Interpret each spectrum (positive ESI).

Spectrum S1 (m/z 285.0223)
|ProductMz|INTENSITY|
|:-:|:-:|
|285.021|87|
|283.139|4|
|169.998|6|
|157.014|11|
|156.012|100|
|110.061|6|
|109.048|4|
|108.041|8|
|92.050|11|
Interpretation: [M+H]+ of C10H9ClN4O2S; best candidate, uncertain: Sulfachloropyridazine, Nc1ccc(S(=O)(=O)Nc2ccc(Cl)nn2)cc1. Class: Benzene and substituted derivatives. RT = 2.1 min.
Candidates for C10H9ClN4O2S [M+H]+, with the chance of each: 56% Sulfachloropyridazine, Nc1ccc(S(=O)(=O)Nc2ccc(Cl)nn2)cc1; 4% Sulfaclozine, Nc1ccc(S(=O)(=O)Nc2cncc(Cl)n2)cc1; 40% none of these
Peak formulas, by exact mass: 92.050 = C6H6N+; 110.061 = C6H8NO+; 156.012 = C6H6NO2S+; 285.021 = C10H10ClN4O2S+ precursor

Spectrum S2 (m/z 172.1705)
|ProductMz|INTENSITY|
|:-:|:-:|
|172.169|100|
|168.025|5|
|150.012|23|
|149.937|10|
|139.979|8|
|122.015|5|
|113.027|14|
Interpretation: Tentative composition C10H22NO+. A better scan would help confirm this. RT = 2.9 min

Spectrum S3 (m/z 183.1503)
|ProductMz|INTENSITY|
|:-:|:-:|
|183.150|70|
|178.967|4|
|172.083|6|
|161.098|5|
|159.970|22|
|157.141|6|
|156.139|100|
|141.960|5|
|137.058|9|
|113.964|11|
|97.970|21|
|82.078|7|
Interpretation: C10H19N2O+; most likely C10H18N2O as [M+H]+. No structure assigned. A better scan would help confirm this. RT = 2.3 min.
Peak formulas, by exact mass: 156.139 = C9H18NO+ (loss of HCN); 183.150 = C10H19N2O+ precursor

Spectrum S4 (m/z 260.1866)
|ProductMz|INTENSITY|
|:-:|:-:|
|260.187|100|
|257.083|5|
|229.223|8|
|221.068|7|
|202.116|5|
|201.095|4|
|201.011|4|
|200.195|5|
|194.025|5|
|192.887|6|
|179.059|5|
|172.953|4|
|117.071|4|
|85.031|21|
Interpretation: Composition C13H26NO4+; not identified further. A better scan would help confirm this. RT = 2.0 min

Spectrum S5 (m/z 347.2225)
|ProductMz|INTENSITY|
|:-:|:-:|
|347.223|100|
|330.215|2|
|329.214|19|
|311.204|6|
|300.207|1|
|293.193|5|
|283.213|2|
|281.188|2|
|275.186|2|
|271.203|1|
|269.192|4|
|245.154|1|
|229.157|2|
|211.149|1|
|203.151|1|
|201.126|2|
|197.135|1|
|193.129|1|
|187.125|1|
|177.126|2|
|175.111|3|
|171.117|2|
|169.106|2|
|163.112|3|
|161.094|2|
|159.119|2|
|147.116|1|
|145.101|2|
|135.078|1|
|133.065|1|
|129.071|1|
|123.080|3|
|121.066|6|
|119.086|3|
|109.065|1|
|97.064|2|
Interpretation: [M+H]+ of C21H30O4; best candidate, uncertain: Corticosterone, CC12CCC(=O)C=C1CCC1C2C(O)CC2(C)C(C(=O)CO)CCC12. Class: Steroids and steroid derivatives. RT = 2.6 min.
Candidates for C21H30O4 [M+H]+, with the chance of each: 57% Corticosterone, CC12CCC(=O)C=C1CCC1C2C(O)CC2(C)C(C(=O)CO)CCC12; 11% CC1CCC(O)(C(=O)CO)CCC=C2C1CCC1=CC(=O)CCC12C; 10% CC12CCC(=O)C=C1CCC1(C)C3CCC(C(=O)CO)C3CC(O)C21; 7% CC12CCC3(O)C(CCC4=CC(=O)CCC43C)C1CCC2C(=O)CO; 15% none of these
Peak formulas, by exact mass: 97.064 = C6H9O+; 109.065 = C7H9O+; 119.086 = C9H11+; 123.080 = C8H11O+; 133.065 = C9H9O+; 145.101 = C11H13+; 147.116 = C11H15+; 163.112 = C11H15O+; 171.117 = C13H15+; 175.111 = C12H15O+; 201.126 = C14H17O+; 211.149 = C16H19+; 229.157 = C16H21O+; 245.154 = C16H21O2+; 269.192 = C19H25O+ (loss of C2H6O3); 281.188 = C20H25O+ (loss of CH6O3); 329.214 = C21H29O3+ (loss of H2O); 347.223 = C21H31O4+ precursor

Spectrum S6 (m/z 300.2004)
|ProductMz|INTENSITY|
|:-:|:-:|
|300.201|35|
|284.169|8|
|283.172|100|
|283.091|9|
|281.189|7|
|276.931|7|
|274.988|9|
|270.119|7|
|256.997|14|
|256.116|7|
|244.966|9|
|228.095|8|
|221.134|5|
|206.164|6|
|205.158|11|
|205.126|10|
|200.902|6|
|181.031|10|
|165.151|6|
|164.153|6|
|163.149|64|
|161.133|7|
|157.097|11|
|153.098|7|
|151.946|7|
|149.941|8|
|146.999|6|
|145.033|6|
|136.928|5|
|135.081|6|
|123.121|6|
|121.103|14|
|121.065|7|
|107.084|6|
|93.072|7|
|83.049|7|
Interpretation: Ranked ion formulas (unconfirmed): C16H30NO2S+ (49% of fragment height). RT = 2.8 min

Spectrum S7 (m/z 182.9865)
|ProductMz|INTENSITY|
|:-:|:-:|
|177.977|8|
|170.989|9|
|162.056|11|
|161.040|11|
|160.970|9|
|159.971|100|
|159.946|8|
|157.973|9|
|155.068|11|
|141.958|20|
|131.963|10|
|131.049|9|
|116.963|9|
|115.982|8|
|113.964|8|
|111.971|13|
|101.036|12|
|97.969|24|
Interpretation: Reads as inorganic or metal-containing ion. RT = 2.1 min

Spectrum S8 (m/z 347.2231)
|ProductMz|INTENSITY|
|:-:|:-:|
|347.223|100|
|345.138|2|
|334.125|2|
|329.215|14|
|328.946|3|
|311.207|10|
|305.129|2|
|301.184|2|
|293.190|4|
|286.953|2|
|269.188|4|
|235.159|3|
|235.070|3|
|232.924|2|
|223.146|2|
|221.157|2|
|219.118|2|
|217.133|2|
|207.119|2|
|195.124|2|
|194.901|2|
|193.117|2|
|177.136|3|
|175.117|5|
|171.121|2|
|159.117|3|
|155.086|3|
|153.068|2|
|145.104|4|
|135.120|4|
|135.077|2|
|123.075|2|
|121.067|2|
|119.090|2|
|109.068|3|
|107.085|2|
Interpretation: Composition C21H31O4+; not identified further. RT = 2.7 min

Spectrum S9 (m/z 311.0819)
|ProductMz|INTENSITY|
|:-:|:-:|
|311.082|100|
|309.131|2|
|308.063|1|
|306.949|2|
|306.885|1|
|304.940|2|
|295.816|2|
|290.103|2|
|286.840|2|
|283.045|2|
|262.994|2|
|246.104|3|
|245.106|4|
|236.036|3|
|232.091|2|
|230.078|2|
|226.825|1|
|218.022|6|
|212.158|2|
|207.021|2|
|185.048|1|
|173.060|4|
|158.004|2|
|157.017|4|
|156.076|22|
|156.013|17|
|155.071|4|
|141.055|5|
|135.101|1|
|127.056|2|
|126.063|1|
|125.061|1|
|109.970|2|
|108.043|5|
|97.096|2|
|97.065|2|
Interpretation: [M+H]+ of C12H14N4O4S; best candidate, uncertain: Sulfadimethoxine, COc1cc(NS(=O)(=O)c2ccc(N)cc2)nc(OC)n1. Class: Benzene and substituted derivatives. RT = 2.4 min.
Candidates for C12H14N4O4S [M+H]+, with the chance of each: 58% Sulfadimethoxine, COc1cc(NS(=O)(=O)c2ccc(N)cc2)nc(OC)n1; 17% Sulfadoxine, COc1ncnc(NS(=O)(=O)c2ccc(N)cc2)c1OC; 10% sulphamoprine, COc1cc(OC)nc(NS(=O)(=O)c2ccc(N)cc2)n1; 3% COc1cc(NS(=O)(=O)c2ccc(N)cc2)nc(CO)n1 (in silico); 12% none of these
Peak formulas, by exact mass: 97.065 = C6H9O+; 109.970 = C4NOS+; 141.055 = C7H9O3+; 155.071 = C8H11O3+; 156.013 = C6H6NO2S+; 156.076 = C6H10N3O2+; 185.048 = C6H9N4OS+; 207.021 = C9H7N2O2S+; 218.022 = C6H8N3O4S+ (loss of C6H7N); 311.082 = C12H15N4O4S+ precursor

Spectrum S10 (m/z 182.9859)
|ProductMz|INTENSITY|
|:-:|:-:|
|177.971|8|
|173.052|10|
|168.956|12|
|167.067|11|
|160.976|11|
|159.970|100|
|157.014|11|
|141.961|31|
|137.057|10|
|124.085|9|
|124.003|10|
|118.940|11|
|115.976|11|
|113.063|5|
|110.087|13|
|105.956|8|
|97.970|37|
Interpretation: Reads as inorganic or metal-containing ion. A better scan would help confirm this. RT = 2.1 min

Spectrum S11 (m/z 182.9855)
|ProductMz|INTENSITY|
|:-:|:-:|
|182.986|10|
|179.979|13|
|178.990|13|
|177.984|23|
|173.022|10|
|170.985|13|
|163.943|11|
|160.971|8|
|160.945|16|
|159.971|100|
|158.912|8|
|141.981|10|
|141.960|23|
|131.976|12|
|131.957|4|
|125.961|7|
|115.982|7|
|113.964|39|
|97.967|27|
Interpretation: Reads as inorganic or metal-containing ion. RT = 2.1 min

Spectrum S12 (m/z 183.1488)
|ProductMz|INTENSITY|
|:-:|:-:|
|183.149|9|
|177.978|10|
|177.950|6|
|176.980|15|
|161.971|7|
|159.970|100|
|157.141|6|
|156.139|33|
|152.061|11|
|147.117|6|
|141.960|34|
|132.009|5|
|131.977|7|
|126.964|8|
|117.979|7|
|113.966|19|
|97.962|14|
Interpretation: C10H19N2O+; most likely C10H18N2O as [M+H]+. No structure assigned. Much of the strong signal is not assigned to this ion. RT = 2.4 min

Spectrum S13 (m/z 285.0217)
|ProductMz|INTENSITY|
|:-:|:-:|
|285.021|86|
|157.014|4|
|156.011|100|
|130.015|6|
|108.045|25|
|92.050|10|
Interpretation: [M+H]+ of C10H9ClN4O2S; best candidate, uncertain: Sulfachloropyridazine, Nc1ccc(S(=O)(=O)Nc2ccc(Cl)nn2)cc1. Class: Benzene and substituted derivatives. RT = 2.0 min.
Candidates for C10H9ClN4O2S [M+H]+, with the chance of each: 59% Sulfachloropyridazine, Nc1ccc(S(=O)(=O)Nc2ccc(Cl)nn2)cc1; 4% Sulfaclozine, Nc1ccc(S(=O)(=O)Nc2cncc(Cl)n2)cc1; 37% none of these
Peak formulas, by exact mass: 92.050 = C6H6N+; 108.045 = C6H6NO+; 156.011 = C6H6NO2S+; 285.021 = C10H10ClN4O2S+ precursor

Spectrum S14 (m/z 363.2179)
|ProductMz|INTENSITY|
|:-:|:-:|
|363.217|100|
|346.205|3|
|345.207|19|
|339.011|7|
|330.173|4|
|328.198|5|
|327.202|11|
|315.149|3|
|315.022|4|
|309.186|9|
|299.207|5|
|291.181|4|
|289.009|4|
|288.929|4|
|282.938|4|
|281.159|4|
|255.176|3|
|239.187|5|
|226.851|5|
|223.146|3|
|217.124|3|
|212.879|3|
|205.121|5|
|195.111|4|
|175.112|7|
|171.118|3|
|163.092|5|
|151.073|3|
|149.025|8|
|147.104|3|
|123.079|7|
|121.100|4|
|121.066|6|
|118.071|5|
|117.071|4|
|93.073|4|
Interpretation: C21H31O5+; most likely C21H30O5 as [M+H]+. No structure assigned. RT = 2.5 min

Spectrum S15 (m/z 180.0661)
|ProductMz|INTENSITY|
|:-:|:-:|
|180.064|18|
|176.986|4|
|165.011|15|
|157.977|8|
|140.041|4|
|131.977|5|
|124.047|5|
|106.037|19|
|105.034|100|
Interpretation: Composition C9H10NO3+; not identified further. A better scan would help confirm this. RT = 1.7 min.
Peak formulas, by exact mass: 105.034 = C7H5O+ (loss of C2H5NO2); 180.064 = C9H10NO3+ precursor

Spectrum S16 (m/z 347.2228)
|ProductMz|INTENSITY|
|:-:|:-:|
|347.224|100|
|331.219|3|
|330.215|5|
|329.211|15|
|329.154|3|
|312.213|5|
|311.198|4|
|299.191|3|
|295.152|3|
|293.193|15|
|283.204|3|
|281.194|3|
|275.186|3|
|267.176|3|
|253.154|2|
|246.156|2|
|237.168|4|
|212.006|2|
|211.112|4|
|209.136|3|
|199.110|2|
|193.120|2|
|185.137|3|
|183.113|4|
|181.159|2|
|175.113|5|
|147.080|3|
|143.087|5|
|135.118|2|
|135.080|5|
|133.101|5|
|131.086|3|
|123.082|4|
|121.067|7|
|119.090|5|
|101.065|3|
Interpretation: Composition C21H31O4+; not identified further. RT = 2.6 min

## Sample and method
Organism or sample type: Mus musculus
Instrument: Bruker impact HD (Q-TOF)
Preparation in this study: Tissue and biofluid extracts analysed by LC-MS/MS on a Bruker impact HD Q-TOF.
Run details: material: serum; treatment: poly(I:C) (maternal immune stimulation); time: embryonic day 17.5
Project: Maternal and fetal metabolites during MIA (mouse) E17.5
Keywords: Microbiome, pregnancy, fetomaternal
